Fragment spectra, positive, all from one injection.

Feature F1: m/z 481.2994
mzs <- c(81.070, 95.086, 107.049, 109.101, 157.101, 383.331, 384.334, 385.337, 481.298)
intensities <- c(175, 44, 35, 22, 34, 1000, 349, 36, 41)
label <- c("C6H9+", "C7H11+", NA, NA, NA, "C27H43O+ (H2O4S lost)", NA, NA, "C27H45O5S+ (precursor)")
Identity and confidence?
Tentatively CC(C)CCCC(C)C1CCC2C3C(=O)C=C4CC(OS(=O)(=O)O)CCC4(C)C3CCC12C or a related isomer (C27H44O5S, [M+H]+). Class: Steroids and steroid derivatives. Retention time: 406 s.
Possible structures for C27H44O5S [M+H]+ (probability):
CC(C)CCCC(C)C1CCC2C3C(=O)C=C4CC(OS(=O)(=O)O)CCC4(C)C3CCC12C (0.37)
CC(C)CCCC(C)C1CCC2C3CC(=O)C4=CC(OS(=O)(=O)O)CCC4(C)C3CCC12C (in silico) (0.03)
other (0.60)

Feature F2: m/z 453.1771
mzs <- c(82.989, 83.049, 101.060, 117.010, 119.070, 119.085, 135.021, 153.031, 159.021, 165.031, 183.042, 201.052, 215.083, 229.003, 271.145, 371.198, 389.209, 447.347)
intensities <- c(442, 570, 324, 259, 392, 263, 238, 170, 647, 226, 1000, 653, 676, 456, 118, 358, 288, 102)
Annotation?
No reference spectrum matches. No confident formula. Fragments with one fitting formula: 119.085 C9H11+, 119.070 C5H11O3+, 101.060 C5H9O2+, 83.049 C5H7O+. Retention time: 408 s.

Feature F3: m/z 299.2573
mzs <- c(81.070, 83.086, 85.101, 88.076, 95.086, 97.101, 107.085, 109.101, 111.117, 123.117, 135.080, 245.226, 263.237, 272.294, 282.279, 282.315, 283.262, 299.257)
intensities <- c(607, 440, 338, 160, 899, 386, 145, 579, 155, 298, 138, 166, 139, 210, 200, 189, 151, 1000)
label <- c("C6H9+", "C6H11+", "C6H13+", NA, "C7H11+", "C7H13+", "C8H11+ (C10H24O3 lost)", "C8H13+ (C10H22O3 lost)", "C8H15+ (C10H20O3 lost)", NA, "C9H11O+ (C9H24O2 lost)", "C18H29+ (3 H2O lost)", "C18H31O+ (2 H2O lost)", NA, NA, NA, NA, "C18H35O3+ (precursor)")
What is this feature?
Ion formula probably C18H35O3+. Retention time: 415 s.

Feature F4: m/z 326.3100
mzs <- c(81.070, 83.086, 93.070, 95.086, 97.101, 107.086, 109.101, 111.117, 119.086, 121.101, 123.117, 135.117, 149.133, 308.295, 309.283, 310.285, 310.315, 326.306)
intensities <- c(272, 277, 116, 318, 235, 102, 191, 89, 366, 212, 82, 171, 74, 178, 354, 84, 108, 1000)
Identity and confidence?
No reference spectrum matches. No confident formula. Neutral losses: NH3 to 309.283. Fragments with one fitting formula: 119.086 C9H11+, 111.117 C8H15+, 109.101 C8H13+, 107.086 C8H11+, 97.101 C7H13+, 95.086 C7H11+, 93.070 C7H9+, 83.086 C6H11+, 81.070 C6H9+. Retention time: 418 s.

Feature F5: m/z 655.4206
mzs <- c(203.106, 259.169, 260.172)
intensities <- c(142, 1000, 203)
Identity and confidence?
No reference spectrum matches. Tentative formulas, best first: C40H55N4O4+ (score 0.09, explains 96%). Retention time: 415 s.

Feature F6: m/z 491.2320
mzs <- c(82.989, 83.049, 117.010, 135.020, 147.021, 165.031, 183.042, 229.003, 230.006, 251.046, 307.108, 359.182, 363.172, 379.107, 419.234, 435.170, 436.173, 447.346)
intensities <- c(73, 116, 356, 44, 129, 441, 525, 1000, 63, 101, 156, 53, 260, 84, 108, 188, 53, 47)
label <- c("H4O3P+", "C5H7O+", NA, "C4H8O3P+", "C5H8O3P+", "C5H10O4P+", NA, "C5H11O6P2+", NA, "C12H12O4P+", "C9H25O7P2+ (C14H16 lost)", NA, "C20H28O4P+ (C3H13O3P lost)", "C15H25O7P2+ (C8H16 lost)", NA, "C19H33O7P2+ (C4H8 lost)", NA, NA)
Which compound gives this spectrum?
C23H41O7P2+; most likely C23H40O7P2 as [M+H]+. No structure assigned. Retention time: 412 s.

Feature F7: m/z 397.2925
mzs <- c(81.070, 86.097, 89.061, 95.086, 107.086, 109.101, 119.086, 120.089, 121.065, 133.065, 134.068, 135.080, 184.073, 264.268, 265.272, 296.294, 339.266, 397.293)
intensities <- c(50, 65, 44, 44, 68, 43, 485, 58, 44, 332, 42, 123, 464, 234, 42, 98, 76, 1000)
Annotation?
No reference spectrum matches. No confident formula. Fragments with one fitting formula: 121.065 C8H9O+, 119.086 C9H11+, 109.101 C8H13+, 107.086 C8H11+, 95.086 C7H11+, 86.097 C5H12N+, 81.070 C6H9+. Retention time: 409 s.

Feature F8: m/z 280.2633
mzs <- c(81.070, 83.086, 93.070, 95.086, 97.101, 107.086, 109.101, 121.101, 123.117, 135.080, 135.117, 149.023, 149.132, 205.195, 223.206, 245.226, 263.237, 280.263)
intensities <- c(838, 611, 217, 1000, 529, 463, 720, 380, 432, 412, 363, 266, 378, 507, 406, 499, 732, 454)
label <- c("C6H9+ (C12H25NO lost)", "C6H11+ (C12H23NO lost)", "C7H9+ (C11H25NO lost)", "C7H11+ (C11H23NO lost)", "C7H13+ (C11H21NO lost)", "C8H11+ (C10H23NO lost)", "C8H13+ (C10H21NO lost)", NA, NA, "C9H11O+ (C9H23N lost)", "C10H15+ (C8H19NO lost)", NA, "C11H17+ (C7H17NO lost)", "C15H25+ (C3H9NO lost)", "C15H27O+ (C3H7N lost)", "C18H29+ (H2O + NH3 lost)", "C18H31O+ (NH3 lost)", "C18H34NO+ (precursor)")
What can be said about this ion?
Probably FA 18:2 amide, C18H33NO, as [M+H]+. Retention time: 416 s.

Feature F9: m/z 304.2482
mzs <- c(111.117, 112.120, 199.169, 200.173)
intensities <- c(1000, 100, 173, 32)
label <- c("C8H15+ (C8H19NO4 lost)", NA, "C12H23O2+ (C4H11NO2 lost)", NA)
What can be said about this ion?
Likely 2,2,4-Trimethyl-1,3-pentadienol diisobutyrate, CC(C)C(=O)OCC(C)(C)C(OC(=O)C(C)C)C(C)C (C16H30O4, [M+NH4]+). Class: Carboxylic acids and derivatives. Retention time: 404 s.
Possible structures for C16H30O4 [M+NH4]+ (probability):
2,2,4-Trimethyl-1,3-pentadienol diisobutyrate, CC(C)C(=O)OCC(C)(C)C(OC(=O)C(C)C)C(C)C (0.84)
(3-butanoyloxy-2,2,4-trimethylpentyl) butanoate, CCCC(=O)OCC(C)(C)C(OC(=O)CCC)C(C)C (0.04)
other (0.12)

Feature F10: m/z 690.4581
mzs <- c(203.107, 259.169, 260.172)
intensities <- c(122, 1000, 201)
label <- c("C13H15O2+", "C17H23O2+", NA)
Which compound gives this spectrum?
C39H64NO9+; most likely C39H60O9 as [M+NH4]+. No structure assigned. Class: Benzene and substituted derivatives. Another ion of the same compound would help confirm this. Retention time: 415 s.

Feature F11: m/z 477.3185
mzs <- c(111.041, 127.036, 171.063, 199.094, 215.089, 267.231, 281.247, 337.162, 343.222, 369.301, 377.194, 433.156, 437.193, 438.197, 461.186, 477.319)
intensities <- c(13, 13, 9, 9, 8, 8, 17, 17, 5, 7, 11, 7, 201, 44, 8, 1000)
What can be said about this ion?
C26H46NaO6+; most likely C26H46O6 as [M+Na]+. No structure assigned. Retention time: 408 s.

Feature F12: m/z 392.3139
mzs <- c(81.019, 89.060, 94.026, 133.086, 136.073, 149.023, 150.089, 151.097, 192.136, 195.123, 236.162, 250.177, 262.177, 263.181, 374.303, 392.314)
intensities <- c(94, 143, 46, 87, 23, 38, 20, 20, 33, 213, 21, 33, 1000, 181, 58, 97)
label <- c(NA, NA, "C3H5NNaO+", NA, NA, NA, NA, NA, NA, NA, NA, NA, "C14H25NNaO2+ (C8H18O lost)", NA, "C22H41NNaO2+ (H2O lost)", "C22H43NNaO3+ (precursor)")
What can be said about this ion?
Ion formula probably C22H43NNaO3+. Retention time: 417 s.

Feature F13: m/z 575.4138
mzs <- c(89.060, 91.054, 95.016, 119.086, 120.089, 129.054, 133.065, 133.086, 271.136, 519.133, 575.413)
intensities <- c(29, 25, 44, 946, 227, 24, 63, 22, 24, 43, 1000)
label <- c(NA, NA, NA, "C9H11+", NA, NA, "C9H9O+", NA, NA, NA, "C29H60NaO9+ (precursor)")
Annotation?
C29H60NaO9+; most likely C29H60O9 as [M+Na]+. No structure assigned. Class: Organooxygen compounds. Another ion of the same compound would help confirm this. Retention time: 411 s.

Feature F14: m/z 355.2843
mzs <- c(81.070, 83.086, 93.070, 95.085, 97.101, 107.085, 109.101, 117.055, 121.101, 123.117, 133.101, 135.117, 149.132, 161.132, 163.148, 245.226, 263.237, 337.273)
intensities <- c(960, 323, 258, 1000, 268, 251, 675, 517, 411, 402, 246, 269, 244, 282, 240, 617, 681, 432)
label <- c("C6H9+", "C6H11+", "C7H9+", "C7H11+", "C7H13+", "C8H11+", "C8H13+", "C5H9O3+", NA, NA, "C10H13+", "C10H15+", "C11H17+", "C12H17+ (C9H22O4 lost)", "C12H19+ (C9H20O4 lost)", "C18H29+ (C3H10O4 lost)", "C18H31O+ (C3H8O3 lost)", "C21H37O3+ (H2O lost)")
Annotation?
C21H39O4+; most likely C21H38O4 as [M+H]+. No structure assigned. Retention time: 409 s.

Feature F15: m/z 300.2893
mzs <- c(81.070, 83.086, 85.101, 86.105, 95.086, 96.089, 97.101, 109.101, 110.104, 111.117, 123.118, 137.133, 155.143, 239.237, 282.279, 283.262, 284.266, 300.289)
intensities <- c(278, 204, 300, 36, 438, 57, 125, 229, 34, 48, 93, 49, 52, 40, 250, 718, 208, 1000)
label <- c("C6H9+", "C6H11+", "C6H13+", NA, "C7H11+", NA, "C7H13+", "C8H13+ (C10H25NO2 lost)", NA, "C8H15+ (C10H23NO2 lost)", NA, "C10H17+ (C8H21NO2 lost)", "C10H19O+ (C8H19NO lost)", "C16H31O+ (C2H7NO lost)", "C18H36NO+ (H2O lost)", "C18H35O2+ (NH3 lost)", NA, "C18H38NO2+ (precursor)")
Annotation?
C18H38NO2+; most likely C18H37NO2 as [M+H]+. No structure assigned. Retention time: 407 s.
Possible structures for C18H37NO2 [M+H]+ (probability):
Palmitoylethanolamide, CCCCCCCCCCCCCCCC(=O)NCCO (0.07)
2-aminoethyl hexadecanoate, CCCCCCCCCCCCCCCC(=O)OCCN (0.03)
other (0.90)

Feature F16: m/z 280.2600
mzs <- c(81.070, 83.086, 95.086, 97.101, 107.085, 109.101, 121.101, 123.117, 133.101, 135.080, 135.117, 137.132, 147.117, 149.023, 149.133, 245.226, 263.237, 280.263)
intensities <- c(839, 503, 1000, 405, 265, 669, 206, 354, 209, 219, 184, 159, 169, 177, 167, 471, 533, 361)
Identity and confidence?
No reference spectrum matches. No confident formula. Retention time: 410 s.

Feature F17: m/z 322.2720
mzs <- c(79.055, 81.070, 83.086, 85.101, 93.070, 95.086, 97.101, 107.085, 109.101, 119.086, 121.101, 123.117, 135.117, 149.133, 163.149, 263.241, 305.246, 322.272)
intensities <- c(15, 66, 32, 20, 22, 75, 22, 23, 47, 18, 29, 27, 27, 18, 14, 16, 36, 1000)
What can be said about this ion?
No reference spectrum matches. No confident formula. Neutral losses: NH3 to 305.246. Fragments with one fitting formula: 135.117 C10H15+, 119.086 C9H11+, 109.101 C8H13+, 107.085 C8H11+, 97.101 C7H13+, 95.086 C7H11+, 93.070 C7H9+, 85.101 C6H13+, 83.086 C6H11+, 81.070 C6H9+, 79.055 C6H7+. Retention time: 407 s.

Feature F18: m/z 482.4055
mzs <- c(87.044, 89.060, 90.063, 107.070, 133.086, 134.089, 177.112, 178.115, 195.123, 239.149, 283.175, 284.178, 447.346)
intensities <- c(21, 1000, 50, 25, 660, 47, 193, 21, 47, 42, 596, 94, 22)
label <- c(NA, NA, NA, NA, NA, NA, NA, NA, "C8H19O5+", "C10H23O6+", "C12H27O7+ (C13H29N lost)", NA, NA)
Best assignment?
C25H56NO7+; most likely C25H52O7 as [M+NH4]+. No structure assigned. Class: Organooxygen compounds. Retention time: 413 s.
Possible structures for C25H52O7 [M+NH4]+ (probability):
CCCCCCCCCCCCCOCCOCCOCCOCCOCCOCCO (0.27)
CCCCCCCCCCCC(C)OCCOCCOCCOCCOCCOCCO (in silico) (0.08)
other (0.65)

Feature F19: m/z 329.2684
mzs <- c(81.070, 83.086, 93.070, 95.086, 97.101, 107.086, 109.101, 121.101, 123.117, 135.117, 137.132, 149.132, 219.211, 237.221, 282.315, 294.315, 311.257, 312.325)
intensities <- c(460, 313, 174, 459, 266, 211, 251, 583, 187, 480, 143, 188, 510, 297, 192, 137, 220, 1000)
label <- c("C6H9+", "C6H11+", "C7H9+", "C7H11+", "C7H13+", "C8H11+", "C8H13+", NA, NA, "C10H15+ (C9H22O4 lost)", "C10H17+ (C9H20O4 lost)", "C11H17+ (C8H20O4 lost)", "C16H27+ (C3H10O4 lost)", "C16H29O+ (C3H8O3 lost)", NA, NA, "C19H35O3+ (H2O lost)", NA)
Identity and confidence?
Composition C19H37O4+; not identified further. Class: Glycerolipids. Retention time: 412 s.

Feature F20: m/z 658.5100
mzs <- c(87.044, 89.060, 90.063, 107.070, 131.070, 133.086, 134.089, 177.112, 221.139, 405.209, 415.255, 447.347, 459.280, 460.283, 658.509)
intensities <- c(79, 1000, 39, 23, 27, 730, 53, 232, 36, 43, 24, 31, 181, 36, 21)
label <- c("C4H7O2+", "C4H9O2+", NA, NA, NA, "C6H13O3+", NA, "C8H17O4+", NA, NA, NA, NA, "C20H43O11+ (C13H29N lost)", NA, "C33H72NO11+ (precursor)")
Identity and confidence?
C33H72NO11+; most likely C33H68O11 as [M+NH4]+. No structure assigned. Class: Organooxygen compounds. Retention time: 406 s.
Possible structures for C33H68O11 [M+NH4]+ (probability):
C13-Alcohol-10-ethoxylate, CCCCCCCCCCCCCOCCOCCOCCOCCOCCOCCOCCOCCOCCOCCO (0.23)
CCCCCCCCCCCC(C)OCCOCCOCCOCCOCCOCCOCCOCCOCCOCCO (0.20)
CC(C)CCCCCCCCCCOCCOCCOCCOCCOCCOCCOCCOCCOCCOCCO (0.05)
other (0.52)

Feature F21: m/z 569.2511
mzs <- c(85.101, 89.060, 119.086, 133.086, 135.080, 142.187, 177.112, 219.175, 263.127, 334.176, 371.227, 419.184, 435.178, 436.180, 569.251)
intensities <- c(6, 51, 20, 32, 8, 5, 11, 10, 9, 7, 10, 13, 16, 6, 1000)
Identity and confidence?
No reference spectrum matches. Tentative formulas, best first: C28H42O10P+ (score 0.22, explains 95%). Fragments with one fitting formula: 133.086 C6H13O3+, 119.086 C9H11+, 89.060 C4H9O2+, 85.101 C6H13+. Retention time: 416 s.

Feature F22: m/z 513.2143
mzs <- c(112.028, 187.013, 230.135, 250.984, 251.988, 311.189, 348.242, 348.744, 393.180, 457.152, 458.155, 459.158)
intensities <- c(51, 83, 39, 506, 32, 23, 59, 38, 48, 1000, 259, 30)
label <- c(NA, "C5H9NaO4P+", NA, "C5H10NaO6P2+", NA, NA, NA, NA, NA, "C19H32NaO7P2+ (C4H8 lost)", NA, NA)
Identity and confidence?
C23H40NaO7P2+; most likely C23H40O7P2 as [M+Na]+. No structure assigned. Another ion of the same compound would help confirm this. Retention time: 404 s.

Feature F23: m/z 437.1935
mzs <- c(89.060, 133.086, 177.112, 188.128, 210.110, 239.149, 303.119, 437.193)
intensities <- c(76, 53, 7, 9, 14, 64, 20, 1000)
label <- c(NA, NA, NA, NA, NA, "C10H23O6+ (C14H7Na lost)", "C15H20NaO5+ (C9H10O lost)", "C24H30NaO6+ (precursor)")
What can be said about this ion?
Ion formula probably C24H30NaO6+. Another ion of the same compound would help confirm this. Retention time: 413 s.

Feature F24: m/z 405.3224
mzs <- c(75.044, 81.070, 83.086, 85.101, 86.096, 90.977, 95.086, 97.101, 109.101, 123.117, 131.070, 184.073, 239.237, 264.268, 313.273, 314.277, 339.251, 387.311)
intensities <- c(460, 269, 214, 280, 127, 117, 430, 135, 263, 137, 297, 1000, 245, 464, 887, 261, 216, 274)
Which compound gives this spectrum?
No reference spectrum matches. No confident formula. Neutral losses: H2O to 387.311. Fragments with one fitting formula: 131.070 C6H11O3+, 109.101 C8H13+, 97.101 C7H13+, 95.086 C7H11+, 86.096 C5H12N+, 85.101 C6H13+, 83.086 C6H11+, 81.070 C6H9+, 75.044 C3H7O2+. Retention time: 414 s.

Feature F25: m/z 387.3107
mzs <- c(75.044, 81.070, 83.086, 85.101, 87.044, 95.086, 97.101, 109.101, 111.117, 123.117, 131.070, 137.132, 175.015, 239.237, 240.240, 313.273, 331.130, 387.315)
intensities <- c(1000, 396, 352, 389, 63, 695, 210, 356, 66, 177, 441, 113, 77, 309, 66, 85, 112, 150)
label <- c("C3H7O2+", "C6H9+", "C6H11+", "C6H13+", "C4H7O2+", "C7H11+", "C7H13+", "C8H13+", "C8H15+", NA, "C6H11O3+", "C10H17+", NA, "C16H31O+ (C6H12O4 lost)", NA, "C19H37O3+ (C3H6O2 lost)", NA, NA)
Identity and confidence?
C22H43O5+; most likely C22H42O5 as [M+H]+. No structure assigned. Retention time: 412 s.
Possible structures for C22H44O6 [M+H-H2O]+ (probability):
[3-(2,3-dihydroxypropoxy)-2-hydroxypropyl] hexadecanoate, CCCCCCCCCCCCCCCC(=O)OCC(O)COCC(O)CO (0.05)
other (0.95)

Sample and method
Organisms in the study include: Homo sapiens, Propionibacterium acnes
MS platform: Q Exactive
Preparation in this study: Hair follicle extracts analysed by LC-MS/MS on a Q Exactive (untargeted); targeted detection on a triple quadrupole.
Dataset: hair follicles propimycin detection
